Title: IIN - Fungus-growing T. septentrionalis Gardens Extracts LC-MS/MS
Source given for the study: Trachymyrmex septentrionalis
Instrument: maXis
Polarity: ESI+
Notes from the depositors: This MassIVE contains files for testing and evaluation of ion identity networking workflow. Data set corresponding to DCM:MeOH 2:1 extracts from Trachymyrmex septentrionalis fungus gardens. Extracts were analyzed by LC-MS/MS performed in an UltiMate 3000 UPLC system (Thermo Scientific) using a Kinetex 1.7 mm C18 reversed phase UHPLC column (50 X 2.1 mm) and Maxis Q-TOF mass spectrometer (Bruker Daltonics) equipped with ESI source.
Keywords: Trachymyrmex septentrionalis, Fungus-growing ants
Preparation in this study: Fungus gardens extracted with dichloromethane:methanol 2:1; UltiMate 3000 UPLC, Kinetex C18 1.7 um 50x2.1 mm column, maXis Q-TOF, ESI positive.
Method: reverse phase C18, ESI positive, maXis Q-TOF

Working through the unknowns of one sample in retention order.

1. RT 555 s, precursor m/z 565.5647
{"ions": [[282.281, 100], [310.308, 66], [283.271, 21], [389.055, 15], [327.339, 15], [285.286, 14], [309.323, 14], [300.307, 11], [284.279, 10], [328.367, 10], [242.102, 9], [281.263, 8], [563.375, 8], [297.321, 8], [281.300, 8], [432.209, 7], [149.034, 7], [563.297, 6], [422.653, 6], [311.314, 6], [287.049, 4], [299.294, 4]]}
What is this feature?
Fragment formulas: 327.339 C20H43N2O+, 310.308 C20H40NO+, 299.294 C19H39O2+, 282.281 C18H36NO+. Tentative composition C36H73N2O2+. Confidence 0.61.
Candidates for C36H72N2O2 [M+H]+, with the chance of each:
N-[2-(hexadecanoylamino)ethyl]octadecanamide, CCCCCCCCCCCCCCCCCC(=O)NCCNC(=O)CCCCCCCCCCCCCCC 19%
N-[4-(hexadecanoylamino)butyl]hexadecanamide, CCCCCCCCCCCCCCCC(=O)NCCCCNC(=O)CCCCCCCCCCCCCCC 7%
not listed 74%

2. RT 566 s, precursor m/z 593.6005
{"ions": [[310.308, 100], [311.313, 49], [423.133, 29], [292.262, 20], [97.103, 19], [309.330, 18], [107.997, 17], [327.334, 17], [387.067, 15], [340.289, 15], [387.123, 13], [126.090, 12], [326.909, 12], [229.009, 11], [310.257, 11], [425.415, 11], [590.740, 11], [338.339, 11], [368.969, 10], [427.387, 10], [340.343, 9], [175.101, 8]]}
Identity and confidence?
Fragments: 327.334 C20H43N2O+, 310.308 C20H40NO+, 292.262 C19H34NO+, 126.090 C7H12NO+. Tentative composition C38H77N2O2+. Much of the strong signal is not assigned to this ion.

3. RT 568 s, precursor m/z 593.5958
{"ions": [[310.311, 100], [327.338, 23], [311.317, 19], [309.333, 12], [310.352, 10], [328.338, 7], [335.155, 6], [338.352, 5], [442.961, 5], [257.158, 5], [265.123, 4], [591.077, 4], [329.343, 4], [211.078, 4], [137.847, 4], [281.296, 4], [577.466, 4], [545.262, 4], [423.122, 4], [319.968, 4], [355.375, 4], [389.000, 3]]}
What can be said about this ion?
Assigned ions: 327.338 C20H43N2O+, 310.311 C20H40NO+. Tentatively CCCCCCCCCCCCCCCCCC(=O)NCCNC(=O)CCCCCCCCCCCCCCCCC or a related isomer (C38H76N2O2, [M+H]+). Likely class: Fatty Acyls. Confidence 0.68.
Candidates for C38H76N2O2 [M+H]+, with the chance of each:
CCCCCCCCCCCCCCCCCC(=O)NCCNC(=O)CCCCCCCCCCCCCCCCC 68%
not listed 32%

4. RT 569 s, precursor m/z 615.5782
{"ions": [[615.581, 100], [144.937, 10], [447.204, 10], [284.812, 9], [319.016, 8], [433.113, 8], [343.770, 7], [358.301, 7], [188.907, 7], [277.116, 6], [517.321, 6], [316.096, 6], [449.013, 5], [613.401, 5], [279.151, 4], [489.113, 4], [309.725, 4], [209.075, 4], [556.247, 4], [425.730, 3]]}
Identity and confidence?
Tentative composition C38H76N2NaO2+. Another ion of the same compound would help confirm this.

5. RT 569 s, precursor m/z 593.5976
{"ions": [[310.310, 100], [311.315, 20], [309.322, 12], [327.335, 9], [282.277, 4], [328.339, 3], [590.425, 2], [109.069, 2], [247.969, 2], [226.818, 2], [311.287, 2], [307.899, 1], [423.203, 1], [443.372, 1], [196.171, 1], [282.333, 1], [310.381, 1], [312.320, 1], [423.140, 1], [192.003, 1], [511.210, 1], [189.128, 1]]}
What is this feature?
C38H77N2O2+; most likely C38H76N2O2 as [M+H]+. No structure assigned. This scan alone may not settle the call. Confidence 0.76.
Candidates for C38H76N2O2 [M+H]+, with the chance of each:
CCCCCCCCCCCCCCCCCC(=O)NCCNC(=O)CCCCCCCCCCCCCCCCC 31%
CC(C)CCCCCCCCCCCCCCC(=O)NCCNC(=O)CCCCCCCCCCCCCCC(C)C 5%
not listed 64%

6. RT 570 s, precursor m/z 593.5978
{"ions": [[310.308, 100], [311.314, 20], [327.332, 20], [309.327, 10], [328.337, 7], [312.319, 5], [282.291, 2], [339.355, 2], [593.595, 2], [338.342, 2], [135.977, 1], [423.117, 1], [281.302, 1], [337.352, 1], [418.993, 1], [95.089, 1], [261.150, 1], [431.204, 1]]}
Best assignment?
C38H77N2O2+; most likely C38H76N2O2 as [M+H]+. No structure assigned. This scan alone may not settle the call. Confidence 0.71.
Candidates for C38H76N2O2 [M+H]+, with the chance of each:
CCCCCCCCCCCCCCCCCC(=O)NCCNC(=O)CCCCCCCCCCCCCCCCC 31%
CC(C)CCCCCCCCCCCCCCC(=O)NCCNC(=O)CCCCCCCCCCCCCCC(C)C 5%
not listed 64%

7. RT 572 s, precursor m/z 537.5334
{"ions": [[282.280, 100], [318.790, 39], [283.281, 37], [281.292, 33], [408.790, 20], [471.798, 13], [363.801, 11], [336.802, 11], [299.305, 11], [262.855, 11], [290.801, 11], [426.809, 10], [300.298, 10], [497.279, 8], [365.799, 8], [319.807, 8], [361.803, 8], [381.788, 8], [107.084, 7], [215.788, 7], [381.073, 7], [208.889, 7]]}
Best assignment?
Fragment formulas: 299.305 C18H39N2O+, 282.280 C18H36NO+. Tentative composition C34H69N2O2+. Much of the strong signal is not assigned to this ion.

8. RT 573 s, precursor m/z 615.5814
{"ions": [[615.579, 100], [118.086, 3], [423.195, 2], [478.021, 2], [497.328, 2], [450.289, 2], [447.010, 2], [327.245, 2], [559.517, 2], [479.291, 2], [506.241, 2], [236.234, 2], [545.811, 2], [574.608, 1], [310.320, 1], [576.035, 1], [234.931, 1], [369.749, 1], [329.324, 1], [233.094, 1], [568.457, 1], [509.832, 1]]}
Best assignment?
Precursor loses C4H8 to 559.517. Ion formula C38H76N2NaO2+; adduct and structure open. Another ion of the same compound would help confirm this.

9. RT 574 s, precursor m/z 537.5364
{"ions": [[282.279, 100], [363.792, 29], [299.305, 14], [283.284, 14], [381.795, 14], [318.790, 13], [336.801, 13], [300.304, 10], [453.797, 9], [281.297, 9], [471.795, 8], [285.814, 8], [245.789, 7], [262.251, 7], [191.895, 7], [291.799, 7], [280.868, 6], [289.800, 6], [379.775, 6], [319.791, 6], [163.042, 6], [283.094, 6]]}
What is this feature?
Assigned ions: 299.305 C18H39N2O+, 282.279 C18H36NO+. Tentative composition C34H69N2O2+. Confidence 0.58.
Candidates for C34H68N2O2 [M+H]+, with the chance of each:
N-[2-(hexadecanoylamino)ethyl]hexadecanamide, CCCCCCCCCCCCCCCC(=O)NCCNC(=O)CCCCCCCCCCCCCCC 38%
not listed 62%

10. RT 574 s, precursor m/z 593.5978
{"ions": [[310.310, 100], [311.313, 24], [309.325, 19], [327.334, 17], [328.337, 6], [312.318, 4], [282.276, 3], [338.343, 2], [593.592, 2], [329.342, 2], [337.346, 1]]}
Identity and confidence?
Peaks explained: 327.334 C20H43N2O+, 310.310 C20H40NO+, 309.325 C20H41N2+. Likely CCCCCCCCCCCCCCCCCC(=O)NCCNC(=O)CCCCCCCCCCCCCCCCC or a close isomer (C38H76N2O2, [M+H]+). Likely class: Fatty Acyls. Confidence 0.75.
Candidates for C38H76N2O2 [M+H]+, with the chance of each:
CCCCCCCCCCCCCCCCCC(=O)NCCNC(=O)CCCCCCCCCCCCCCCCC 75%
not listed 25%

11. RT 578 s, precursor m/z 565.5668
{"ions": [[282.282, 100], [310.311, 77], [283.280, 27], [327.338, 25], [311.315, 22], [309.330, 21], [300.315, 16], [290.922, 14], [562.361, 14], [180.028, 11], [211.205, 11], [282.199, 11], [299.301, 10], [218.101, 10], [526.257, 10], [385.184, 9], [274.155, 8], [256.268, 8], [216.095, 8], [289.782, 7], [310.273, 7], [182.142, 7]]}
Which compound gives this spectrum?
Main product ions: 327.338 C20H43N2O+, 310.311 C20H40NO+. Tentative composition C36H73N2O2+. Much of the strong signal is not assigned to this ion.

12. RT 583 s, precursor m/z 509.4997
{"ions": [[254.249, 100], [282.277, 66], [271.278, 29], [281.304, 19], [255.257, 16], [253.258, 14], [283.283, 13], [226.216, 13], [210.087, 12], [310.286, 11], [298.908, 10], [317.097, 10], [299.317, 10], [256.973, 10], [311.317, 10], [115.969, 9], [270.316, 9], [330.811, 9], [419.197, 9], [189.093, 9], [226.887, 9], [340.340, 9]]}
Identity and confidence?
C32H65N2O2+; most likely C32H64N2O2 as [M+H]+. No structure assigned. This scan alone may not settle the call. Confidence 0.82.
Candidates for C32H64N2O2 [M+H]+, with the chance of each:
N-[2-(tetradecanoylamino)ethyl]hexadecanamide, CCCCCCCCCCCCCCCC(=O)NCCNC(=O)CCCCCCCCCCCCC 41%
not listed 59%

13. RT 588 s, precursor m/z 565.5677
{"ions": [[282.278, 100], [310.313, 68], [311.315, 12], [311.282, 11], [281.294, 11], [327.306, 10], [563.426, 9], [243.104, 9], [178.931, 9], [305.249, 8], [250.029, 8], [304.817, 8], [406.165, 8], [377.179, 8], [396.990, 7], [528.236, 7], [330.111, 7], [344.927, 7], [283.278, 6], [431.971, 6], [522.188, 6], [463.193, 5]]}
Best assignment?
Tentatively N-[2-(hexadecanoylamino)ethyl]octadecanamide, CCCCCCCCCCCCCCCCCC(=O)NCCNC(=O)CCCCCCCCCCCCCCC or a related isomer (C36H72N2O2, [M+H]+). This scan alone may not settle the call. Confidence 0.66.
Candidates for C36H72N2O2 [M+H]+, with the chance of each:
N-[2-(hexadecanoylamino)ethyl]octadecanamide, CCCCCCCCCCCCCCCCCC(=O)NCCNC(=O)CCCCCCCCCCCCCCC 66%
not listed 34%

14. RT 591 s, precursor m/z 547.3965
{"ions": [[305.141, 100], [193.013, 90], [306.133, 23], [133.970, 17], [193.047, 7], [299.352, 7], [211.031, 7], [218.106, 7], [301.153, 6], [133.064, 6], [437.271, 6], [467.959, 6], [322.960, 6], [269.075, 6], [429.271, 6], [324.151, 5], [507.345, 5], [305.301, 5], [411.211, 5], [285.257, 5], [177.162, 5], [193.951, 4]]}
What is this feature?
Main product ions: 285.257 C21H33+, 193.013 C9H5O5+, 133.064 C9H9O+. Tentative composition C33H55O6+.

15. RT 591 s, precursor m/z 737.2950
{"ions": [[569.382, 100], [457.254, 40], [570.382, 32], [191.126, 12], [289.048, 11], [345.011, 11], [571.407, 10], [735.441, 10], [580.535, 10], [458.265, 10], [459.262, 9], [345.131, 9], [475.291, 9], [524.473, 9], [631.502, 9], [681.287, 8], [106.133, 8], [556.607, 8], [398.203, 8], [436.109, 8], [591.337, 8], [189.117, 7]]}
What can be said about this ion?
No confident formula. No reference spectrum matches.

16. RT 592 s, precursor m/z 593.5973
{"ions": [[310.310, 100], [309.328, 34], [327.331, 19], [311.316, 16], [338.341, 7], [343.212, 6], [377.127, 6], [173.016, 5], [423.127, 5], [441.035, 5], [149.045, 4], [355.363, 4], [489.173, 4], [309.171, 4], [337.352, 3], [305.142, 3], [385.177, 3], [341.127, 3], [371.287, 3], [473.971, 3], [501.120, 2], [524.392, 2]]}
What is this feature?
Tentative composition C38H77N2O2+. This spectrum alone may not be enough to confirm it. Confidence 0.57.
Candidates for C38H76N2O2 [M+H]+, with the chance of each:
CCCCCCCCCCCCCCCCCC(=O)NCCNC(=O)CCCCCCCCCCCCCCCCC 39%
not listed 61%

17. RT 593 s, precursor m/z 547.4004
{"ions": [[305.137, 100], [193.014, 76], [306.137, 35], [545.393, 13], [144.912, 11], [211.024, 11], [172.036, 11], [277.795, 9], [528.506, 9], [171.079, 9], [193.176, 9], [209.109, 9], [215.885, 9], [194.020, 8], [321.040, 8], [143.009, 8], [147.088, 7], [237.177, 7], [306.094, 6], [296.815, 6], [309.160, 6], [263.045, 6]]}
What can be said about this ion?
C33H55O6+; most likely C33H54O6 as [M+H]+. No structure assigned. Likely class: Benzene and substituted derivatives. This scan alone may not settle the call. Confidence 0.87.
Candidates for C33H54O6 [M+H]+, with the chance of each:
Tris(2-ethylhexyl)trimellitate, CCCCC(CC)COC(=O)c1ccc(C(=O)OCC(CC)CCCC)c(C(=O)OCC(CC)CCCC)c1 35%
trioctyl benzene-1,2,4-tricarboxylate, CCCCCCCCOC(=O)c1ccc(C(=O)OCCCCCCCC)c(C(=O)OCCCCCCCC)c1 19%
CCCCCC(C)COC(=O)c1ccc(C(=O)OCCC(C)CCCC)c(C(=O)OCCCCC(C)CC)c1 7%
not listed 39%

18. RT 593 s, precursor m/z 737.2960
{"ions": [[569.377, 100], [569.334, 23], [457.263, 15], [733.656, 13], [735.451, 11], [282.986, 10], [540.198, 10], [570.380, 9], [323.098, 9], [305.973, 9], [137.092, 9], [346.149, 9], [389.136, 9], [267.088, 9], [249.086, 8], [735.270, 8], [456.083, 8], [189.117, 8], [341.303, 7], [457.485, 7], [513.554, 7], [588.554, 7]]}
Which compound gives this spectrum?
Candidate ion formulas, none certain: C39H49N2O8S2+ 0.10. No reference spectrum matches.

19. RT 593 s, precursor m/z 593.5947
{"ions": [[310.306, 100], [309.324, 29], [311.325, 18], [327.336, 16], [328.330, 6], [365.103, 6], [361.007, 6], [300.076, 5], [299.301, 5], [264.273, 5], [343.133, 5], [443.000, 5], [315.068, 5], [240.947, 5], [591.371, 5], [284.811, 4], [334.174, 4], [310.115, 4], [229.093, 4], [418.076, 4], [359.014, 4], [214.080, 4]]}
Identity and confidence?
Fragments: 327.336 C20H43N2O+, 309.324 C20H41N2+. Tentative composition C38H77N2O2+. Much of the strong signal is not assigned to this ion.

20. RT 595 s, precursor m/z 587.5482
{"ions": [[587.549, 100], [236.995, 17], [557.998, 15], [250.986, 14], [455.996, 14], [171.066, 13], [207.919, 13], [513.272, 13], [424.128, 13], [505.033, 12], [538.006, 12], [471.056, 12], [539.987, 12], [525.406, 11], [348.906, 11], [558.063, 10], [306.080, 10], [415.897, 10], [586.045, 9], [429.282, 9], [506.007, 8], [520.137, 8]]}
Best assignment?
Tentative composition C36H72N2NaO2+. Another ion of the same compound would help confirm this. Much of the strong signal is not assigned to this ion.

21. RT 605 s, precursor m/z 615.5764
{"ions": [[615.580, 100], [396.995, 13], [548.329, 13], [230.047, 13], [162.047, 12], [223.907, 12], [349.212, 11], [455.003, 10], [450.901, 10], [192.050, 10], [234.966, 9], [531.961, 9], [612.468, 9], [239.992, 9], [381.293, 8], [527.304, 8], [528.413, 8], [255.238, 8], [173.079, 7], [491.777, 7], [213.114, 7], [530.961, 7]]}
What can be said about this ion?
Tentative composition C38H76N2NaO2+. Another ion of the same compound would help confirm this.

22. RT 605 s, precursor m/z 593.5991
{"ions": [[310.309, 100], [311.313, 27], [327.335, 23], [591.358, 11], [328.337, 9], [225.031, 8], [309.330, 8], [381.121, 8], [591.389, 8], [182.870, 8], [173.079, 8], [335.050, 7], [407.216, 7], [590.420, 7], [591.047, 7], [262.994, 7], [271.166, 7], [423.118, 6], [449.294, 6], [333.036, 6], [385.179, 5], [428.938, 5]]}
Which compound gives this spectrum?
Fragments: 327.335 C20H43N2O+, 310.309 C20H40NO+. C38H77N2O2+; most likely C38H76N2O2 as [M+H]+. No structure assigned. Likely class: Fatty Acyls. Confidence 0.75.
Candidates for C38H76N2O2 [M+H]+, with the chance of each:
CCCCCCCCCCCCCCCCCC(=O)NCCNC(=O)CCCCCCCCCCCCCCCCC 48%
CC(C)CCCCCCCCCCCCCCC(=O)NCCNC(=O)CCCCCCCCCCCCCCC(C)C 4%
not listed 48%
